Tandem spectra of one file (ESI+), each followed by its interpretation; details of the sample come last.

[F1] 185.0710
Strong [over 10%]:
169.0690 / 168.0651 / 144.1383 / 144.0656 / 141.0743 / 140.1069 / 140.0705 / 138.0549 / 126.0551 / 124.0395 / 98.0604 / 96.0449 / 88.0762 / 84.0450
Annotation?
Low-mass fragments fit 88.0762 C4H10NO+, 84.0450 C4H6NO+. Often a marker: 84.0450 (glutamate or glutamine fragment); isomers are possible. Elutes at 9.7 min.

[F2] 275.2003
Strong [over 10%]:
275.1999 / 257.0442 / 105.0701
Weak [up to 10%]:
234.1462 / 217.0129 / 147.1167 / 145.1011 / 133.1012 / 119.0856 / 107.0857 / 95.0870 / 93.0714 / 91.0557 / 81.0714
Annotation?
The ion is C18H27O2+. Much of the strong signal is not assigned to this ion. Elutes at 9.7 min.

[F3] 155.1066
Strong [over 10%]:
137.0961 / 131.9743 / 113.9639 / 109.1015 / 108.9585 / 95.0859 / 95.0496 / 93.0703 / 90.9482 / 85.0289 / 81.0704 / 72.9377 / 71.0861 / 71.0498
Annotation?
C9H15O2+; most likely C9H14O2 as [M+H]+. No structure assigned. Much of the strong signal is not assigned to this ion. Elutes at 9.7 min.

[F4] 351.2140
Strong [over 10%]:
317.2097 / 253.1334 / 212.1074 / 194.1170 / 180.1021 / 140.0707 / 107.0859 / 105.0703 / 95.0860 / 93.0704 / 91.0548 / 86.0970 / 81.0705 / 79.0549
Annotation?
Low-mass fragments fit 140.0707 C7H10NO2+, 107.0859 C8H11+, 105.0703 C8H9+, 95.0860 C7H11+, 93.0704 C7H9+, 91.0548 C7H7+, 86.0970 C5H12N+, 81.0705 C6H9+, 79.0549 C6H7+. Often a marker: 91.0548 (benzyl or tropylium); isomers are possible. Elutes at 9.7 min.

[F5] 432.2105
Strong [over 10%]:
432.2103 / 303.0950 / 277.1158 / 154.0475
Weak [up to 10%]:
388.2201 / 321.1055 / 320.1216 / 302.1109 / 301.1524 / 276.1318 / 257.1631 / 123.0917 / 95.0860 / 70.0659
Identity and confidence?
C20H31N3NaO6+; most likely C20H31N3O6 as [M+Na]+. No structure assigned. Elutes at 9.8 min.
Assigned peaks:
432.2103 = C20H31N3NaO6+ precursor
321.1055 = C13H18N2NaO6+
320.1216 = C13H19N3NaO5+
303.0950 = C13H16N2NaO5+
302.1109 = C13H17N3NaO4+
301.1524 = C15H22N2NaO3+
277.1158 = C12H18N2NaO4+
276.1318 = C12H19N3NaO3+
257.1631 = C14H22N2NaO+
154.0475 = C5H9NNaO3+
123.0917 = C7H11N2+
95.0860 = C7H11+
70.0659 = C4H8N+

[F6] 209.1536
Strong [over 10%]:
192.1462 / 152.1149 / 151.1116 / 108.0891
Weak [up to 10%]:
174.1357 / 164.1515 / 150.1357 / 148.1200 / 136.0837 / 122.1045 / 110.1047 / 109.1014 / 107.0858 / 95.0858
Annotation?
C13H21O2+; most likely C13H20O2 as [M+H]+. No structure assigned. Much of the strong signal is not assigned to this ion. Elutes at 9.8 min.

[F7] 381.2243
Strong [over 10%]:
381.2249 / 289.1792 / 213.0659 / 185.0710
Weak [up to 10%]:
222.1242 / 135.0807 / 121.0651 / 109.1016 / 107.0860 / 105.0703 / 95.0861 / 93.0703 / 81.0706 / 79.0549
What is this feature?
Low-mass fragments fit 135.0807 C9H11O+, 121.0651 C8H9O+, 109.1016 C8H13+, 107.0860 C8H11+, 105.0703 C8H9+, 95.0861 C7H11+, 93.0703 C7H9+. Elutes at 9.8 min.

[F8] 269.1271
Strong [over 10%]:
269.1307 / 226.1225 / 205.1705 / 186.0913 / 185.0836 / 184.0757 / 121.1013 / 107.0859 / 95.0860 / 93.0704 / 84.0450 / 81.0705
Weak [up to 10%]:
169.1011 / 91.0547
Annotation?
Probably not a sample metabolite as such: calcium adduct ion, CaC10H24NO3Na+. Elutes at 9.9 min.

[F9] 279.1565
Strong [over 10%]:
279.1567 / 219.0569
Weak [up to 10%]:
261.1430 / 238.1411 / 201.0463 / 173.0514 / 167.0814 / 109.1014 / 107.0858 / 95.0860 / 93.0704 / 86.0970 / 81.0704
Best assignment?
Ion formula probably C14H24NaO4+. This scan alone may not settle the call. Elutes at 10.0 min.

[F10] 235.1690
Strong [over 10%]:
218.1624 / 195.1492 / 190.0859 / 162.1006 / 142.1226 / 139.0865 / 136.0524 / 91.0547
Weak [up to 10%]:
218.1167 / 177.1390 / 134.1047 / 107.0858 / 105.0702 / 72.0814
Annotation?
C15H23O2+; most likely C15H22O2 as [M+H]+. No structure assigned. Much of the strong signal is not assigned to this ion. Elutes at 10.0 min.

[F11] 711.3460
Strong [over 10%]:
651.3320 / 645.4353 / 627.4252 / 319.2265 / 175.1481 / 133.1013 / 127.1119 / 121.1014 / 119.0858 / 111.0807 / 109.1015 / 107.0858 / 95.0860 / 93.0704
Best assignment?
Low-mass fragments fit 133.1013 C10H13+, 127.1119 C8H15O+, 121.1014 C9H13+, 119.0858 C9H11+, 111.0807 C7H11O+, 109.1015 C8H13+, 107.0858 C8H11+, 95.0860 C7H11+, 93.0704 C7H9+. Elutes at 10.0 min.

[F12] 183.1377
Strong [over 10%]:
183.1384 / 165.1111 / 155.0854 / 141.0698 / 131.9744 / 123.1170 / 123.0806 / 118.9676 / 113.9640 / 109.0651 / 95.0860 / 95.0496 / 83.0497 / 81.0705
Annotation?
C11H19O2+; most likely C11H18O2 as [M+H]+. No structure assigned. Elutes at 10.0 min.
Assigned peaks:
183.1384 = C11H19O2+ precursor
123.1170 = C9H15+
123.0806 = C8H11O+
109.0651 = C7H9O+
95.0860 = C7H11+
95.0496 = C6H7O+
83.0497 = C5H7O+
81.0705 = C6H9+

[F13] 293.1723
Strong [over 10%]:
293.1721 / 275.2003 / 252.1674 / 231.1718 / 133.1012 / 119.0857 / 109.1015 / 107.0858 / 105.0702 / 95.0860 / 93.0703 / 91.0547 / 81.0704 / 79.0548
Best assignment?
Ion formula probably C15H26NaO4+. This spectrum alone may not be enough to confirm it. Elutes at 10.1 min.
Assigned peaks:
293.1721 = C15H26NaO4+ precursor
231.1718 = C14H24NaO+
133.1012 = C10H13+
119.0857 = C9H11+
109.1015 = C8H13+
107.0858 = C8H11+
105.0702 = C8H9+
95.0860 = C7H11+
93.0703 = C7H9+
91.0547 = C7H7+
81.0704 = C6H9+
79.0548 = C6H7+

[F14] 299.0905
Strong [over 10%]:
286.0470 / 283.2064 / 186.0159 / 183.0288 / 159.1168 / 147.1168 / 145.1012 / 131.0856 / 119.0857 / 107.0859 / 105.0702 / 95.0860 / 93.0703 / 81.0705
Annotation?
Low-mass fragments fit 159.1168 C12H15+, 147.1168 C11H15+, 145.1012 C11H13+, 131.0856 C10H11+, 119.0857 C9H11+, 107.0859 C8H11+, 105.0702 C8H9+, 95.0860 C7H11+, 93.0703 C7H9+, 81.0705 C6H9+. Elutes at 10.1 min.

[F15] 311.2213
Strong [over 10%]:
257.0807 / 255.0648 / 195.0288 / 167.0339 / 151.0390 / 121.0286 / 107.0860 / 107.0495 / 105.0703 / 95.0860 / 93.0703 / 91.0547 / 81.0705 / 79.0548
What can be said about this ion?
The ion is C18H31O4+. This scan alone may not settle the call. Elutes at 10.2 min.
Assigned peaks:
151.0390 = C8H7O3+
121.0286 = C7H5O2+
107.0860 = C8H11+
107.0495 = C7H7O+
105.0703 = C8H9+
95.0860 = C7H11+
93.0703 = C7H9+
91.0547 = C7H7+
81.0705 = C6H9+
79.0548 = C6H7+

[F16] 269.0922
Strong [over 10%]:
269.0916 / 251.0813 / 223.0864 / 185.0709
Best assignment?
[M+H]+ of C15H12N2O3; best candidate, uncertain: 4-oxo-4-(9H-pyrido[3,4-b]indol-1-yl)butanoic acid, O=C(O)CCC(=O)c1nccc2c1[nH]c1ccccc12. Elutes at 10.2 min.
Candidates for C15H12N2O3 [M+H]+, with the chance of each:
4-oxo-4-(9H-pyrido[3,4-b]indol-1-yl)butanoic acid, O=C(O)CCC(=O)c1nccc2c1[nH]c1ccccc12, p=0.53
other, p=0.47
Assigned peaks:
269.0916 = C15H13N2O3+ precursor
251.0813 = C15H11N2O2+
223.0864 = C14H11N2O+
185.0709 = C11H9N2O+

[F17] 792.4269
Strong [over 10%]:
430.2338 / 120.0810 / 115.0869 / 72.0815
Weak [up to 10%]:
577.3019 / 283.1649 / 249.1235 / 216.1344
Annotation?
Ion formula probably C41H58N7O9+. Elutes at 10.2 min.
Assigned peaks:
430.2338 = C23H32N3O5+
283.1649 = C14H23N2O4+
249.1235 = C13H17N2O3+
216.1344 = C9H18N3O3+
120.0810 = C8H10N+
115.0869 = C5H11N2O+
72.0815 = C4H10N+

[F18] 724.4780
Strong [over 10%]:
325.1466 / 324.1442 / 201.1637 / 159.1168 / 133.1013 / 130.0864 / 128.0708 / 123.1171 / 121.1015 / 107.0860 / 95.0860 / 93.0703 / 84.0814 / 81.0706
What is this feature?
Ranked ion formulas (unconfirmed): C43H66NO8+ (score 0.60, explains 95%). The first would be C43H65NO8 as [M+H]+. Under C43H66NO8+: main product ions: 324.1442 C16H22NO6+, 201.1637 C15H21+, 159.1168 C12H15+, 133.1013 C10H13+, 130.0864 C6H12NO2+, 128.0708 C6H10NO2+, 123.1171 C9H15+, 121.1015 C9H13+, 107.0860 C8H11+, 95.0860 C7H11+, 93.0703 C7H9+, 84.0814 C5H10N+, 81.0706 C6H9+. Elutes at 10.2 min.

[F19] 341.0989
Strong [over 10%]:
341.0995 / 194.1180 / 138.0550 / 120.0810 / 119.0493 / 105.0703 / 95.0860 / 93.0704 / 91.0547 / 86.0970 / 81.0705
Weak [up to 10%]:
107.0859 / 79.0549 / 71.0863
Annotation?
Ranked ion formulas (unconfirmed): C15H21N2O3S2+ (score 0.30, explains 96%). Low-mass fragments fit 138.0550 C7H8NO2+, 120.0810 C8H10N+, 107.0859 C8H11+, 105.0703 C8H9+, 95.0860 C7H11+, 93.0704 C7H9+, 91.0547 C7H7+, 86.0970 C5H12N+, 81.0705 C6H9+, 79.0549 C6H7+. Often a marker: 120.0810 (phenylalanine immonium), 91.0547 (benzyl or tropylium), 86.0970 (leucine or isoleucine immonium); isomers are possible. Elutes at 10.3 min.

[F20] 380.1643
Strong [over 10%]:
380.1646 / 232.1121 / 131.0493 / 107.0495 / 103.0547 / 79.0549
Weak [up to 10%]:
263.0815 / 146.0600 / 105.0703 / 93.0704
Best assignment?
C26H22NO2+; most likely C26H22NO2 as [M]+. No structure assigned. Elutes at 10.3 min.
Candidates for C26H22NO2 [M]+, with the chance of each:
O=C(O)C(Cc1ccccc1)[n+]1cc(-c2ccccc2)cc(-c2ccccc2)c1 (in silico), p=0.07
O=C(O)C(Cc1ccccc1)[n+]1c(-c2ccccc2)cccc1-c1ccccc1 (in silico), p=0.05
other, p=0.88
Assigned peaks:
380.1646 = C26H22NO2+ precursor
232.1121 = C17H14N+
146.0600 = C9H8NO+
131.0493 = C9H7O+
107.0495 = C7H7O+
105.0703 = C8H9+
103.0547 = C8H7+
93.0704 = C7H9+
79.0549 = C6H7+

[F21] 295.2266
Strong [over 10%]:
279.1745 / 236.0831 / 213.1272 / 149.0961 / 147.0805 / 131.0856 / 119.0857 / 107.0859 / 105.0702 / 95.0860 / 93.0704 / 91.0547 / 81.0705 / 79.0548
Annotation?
C18H31O3+; most likely C18H30O3 as [M+H]+. No structure assigned. Elutes at 10.4 min.
Assigned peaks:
149.0961 = C10H13O+
147.0805 = C10H11O+
131.0856 = C10H11+
119.0857 = C9H11+
107.0859 = C8H11+
105.0702 = C8H9+
95.0860 = C7H11+
93.0704 = C7H9+
91.0547 = C7H7+
81.0705 = C6H9+
79.0548 = C6H7+

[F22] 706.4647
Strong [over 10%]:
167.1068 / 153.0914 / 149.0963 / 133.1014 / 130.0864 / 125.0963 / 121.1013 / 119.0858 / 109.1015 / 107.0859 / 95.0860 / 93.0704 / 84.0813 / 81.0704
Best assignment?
Ranked ion formulas (unconfirmed): C36H69NO10P+ (score 0.64, explains 96%); C38H64N3O9+ (score 0.12, explains 100%). Under C36H69NO10P+: fragments: 167.1068 C10H15O2+, 153.0914 C9H13O2+, 149.0963 C10H13O+, 133.1014 C10H13+, 130.0864 C6H12NO2+, 125.0963 C8H13O+, 121.1013 C9H13+, 119.0858 C9H11+, 109.1015 C8H13+, 107.0859 C8H11+, 95.0860 C7H11+, 93.0704 C7H9+, 84.0813 C5H10N+, 81.0704 C6H9+. Elutes at 10.4 min.

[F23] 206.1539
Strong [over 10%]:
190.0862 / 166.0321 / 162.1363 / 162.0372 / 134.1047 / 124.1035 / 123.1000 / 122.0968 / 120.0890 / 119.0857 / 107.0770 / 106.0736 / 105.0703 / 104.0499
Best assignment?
C13H20NO+; most likely C13H19NO as [M+H]+. No structure assigned. Much of the strong signal is not assigned to this ion. Elutes at 10.4 min.

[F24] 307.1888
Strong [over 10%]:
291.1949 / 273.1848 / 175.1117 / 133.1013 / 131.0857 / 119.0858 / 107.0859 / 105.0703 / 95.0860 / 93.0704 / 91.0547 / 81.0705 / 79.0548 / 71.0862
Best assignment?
The ion is C18H27O4+. Elutes at 10.4 min.
Assigned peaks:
175.1117 = C12H15O+
133.1013 = C10H13+
131.0857 = C10H11+
119.0858 = C9H11+
107.0859 = C8H11+
105.0703 = C8H9+
95.0860 = C7H11+
93.0704 = C7H9+
91.0547 = C7H7+
81.0705 = C6H9+
79.0548 = C6H7+
71.0862 = C5H11+

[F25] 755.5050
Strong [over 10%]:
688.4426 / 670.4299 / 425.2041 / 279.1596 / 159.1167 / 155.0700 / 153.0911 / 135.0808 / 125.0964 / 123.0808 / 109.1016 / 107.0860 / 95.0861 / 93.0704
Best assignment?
Ranked ion formulas (unconfirmed): C40H71N2O11+ (score 0.41, explains 91%). Low-mass fragments fit 159.1167 C12H15+, 135.0808 C9H11O+, 125.0964 C8H13O+, 123.0808 C8H11O+, 109.1016 C8H13+, 107.0860 C8H11+, 95.0861 C7H11+, 93.0704 C7H9+. Elutes at 10.5 min.

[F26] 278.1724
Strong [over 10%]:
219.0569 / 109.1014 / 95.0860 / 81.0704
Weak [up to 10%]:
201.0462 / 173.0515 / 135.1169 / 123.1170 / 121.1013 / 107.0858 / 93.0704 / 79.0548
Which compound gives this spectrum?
Low-mass fragments fit 121.1013 C9H13+, 109.1014 C8H13+, 107.0858 C8H11+, 95.0860 C7H11+, 93.0704 C7H9+, 81.0704 C6H9+. Elutes at 10.6 min.

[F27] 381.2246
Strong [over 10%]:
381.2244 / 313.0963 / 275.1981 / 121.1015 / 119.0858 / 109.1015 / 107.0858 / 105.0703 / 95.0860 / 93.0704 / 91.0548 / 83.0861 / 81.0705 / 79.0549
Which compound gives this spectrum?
C19H34NaO6+; most likely C19H34O6 as [M+Na]+. No structure assigned. Elutes at 10.6 min.
Assigned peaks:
381.2244 = C19H34NaO6+ precursor
275.1981 = C16H28NaO2+
121.1015 = C9H13+
119.0858 = C9H11+
109.1015 = C8H13+
107.0858 = C8H11+
105.0703 = C8H9+
95.0860 = C7H11+
93.0704 = C7H9+
91.0548 = C7H7+
83.0861 = C6H11+
81.0705 = C6H9+
79.0549 = C6H7+

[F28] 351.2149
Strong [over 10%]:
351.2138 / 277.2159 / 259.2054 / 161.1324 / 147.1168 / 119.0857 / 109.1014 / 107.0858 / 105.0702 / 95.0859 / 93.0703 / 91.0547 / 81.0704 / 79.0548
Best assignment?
Ion formula probably C18H32NaO5+. Elutes at 10.6 min.
Assigned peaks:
351.2138 = C18H32NaO5+ precursor
277.2159 = C18H29O2+
259.2054 = C18H27O+
161.1324 = C12H17+
147.1168 = C11H15+
119.0857 = C9H11+
109.1014 = C8H13+
107.0858 = C8H11+
105.0702 = C8H9+
95.0859 = C7H11+
93.0703 = C7H9+
91.0547 = C7H7+
81.0704 = C6H9+
79.0548 = C6H7+

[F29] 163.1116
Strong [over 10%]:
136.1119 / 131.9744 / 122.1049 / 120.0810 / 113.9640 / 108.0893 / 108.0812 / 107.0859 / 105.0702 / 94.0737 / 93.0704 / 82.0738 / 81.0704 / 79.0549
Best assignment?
Low-mass fragments fit 120.0810 C8H10N+, 108.0812 C7H10N+, 107.0859 C8H11+, 105.0702 C8H9+, 93.0704 C7H9+, 81.0704 C6H9+, 79.0549 C6H7+. Often a marker: 120.0810 (phenylalanine immonium); isomers are possible. Elutes at 10.6 min.

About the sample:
Mass spectrometer: Q Exactive
Run type: medium control
Medium: modified MYM agar
Extract: ethyl acetate
Title: Streptomyces scabiei 87.22 MYMm/YMSm/OBA positive and negative ionization mode
Keywords: plant pathogen Streptomyces scabiei
